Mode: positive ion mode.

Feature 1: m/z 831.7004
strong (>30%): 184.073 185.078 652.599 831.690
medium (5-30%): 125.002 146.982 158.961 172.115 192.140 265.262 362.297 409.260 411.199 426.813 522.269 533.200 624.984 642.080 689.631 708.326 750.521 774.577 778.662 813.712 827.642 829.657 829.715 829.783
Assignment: Tentatively the lipid SM 42:0;O4 (C47H97N2O8P, [M+H-H2O]+). Observed at 744 s.

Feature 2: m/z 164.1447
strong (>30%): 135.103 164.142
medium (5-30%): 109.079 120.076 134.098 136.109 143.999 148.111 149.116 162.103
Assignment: Ion C11H18N+, likely [M+H]+ of C11H17N; structure open. This scan alone may not settle the call. Observed at 745 s.
Fragment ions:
m/z 134.098 C9H12N+ (C2H6 lost)
m/z 148.111 C10H14N+ (CH4 lost)
m/z 164.142 precursor

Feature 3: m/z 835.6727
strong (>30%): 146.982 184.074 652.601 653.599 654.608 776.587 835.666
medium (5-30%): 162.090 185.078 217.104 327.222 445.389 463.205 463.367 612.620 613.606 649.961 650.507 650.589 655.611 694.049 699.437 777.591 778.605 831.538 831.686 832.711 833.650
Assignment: Tentatively the lipid SM 44:5;O2 (C49H91N2O6P, [M+H]+). Observed at 752 s.
Fragment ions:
m/z 162.090 C10H12NO+
m/z 776.587 C46H83NO6P+ (C3H9N lost)
m/z 778.605 C46H85NO6P+ (C3H7N lost)
m/z 835.666 precursor

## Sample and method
Source given for the study: mixed oral bacterial isolates
Instrument: maXis
Sample metadata: medium: SHI medium with sucrose; material: biofilm extract
Project: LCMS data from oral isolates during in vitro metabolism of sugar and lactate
Keywords: oral bacteria
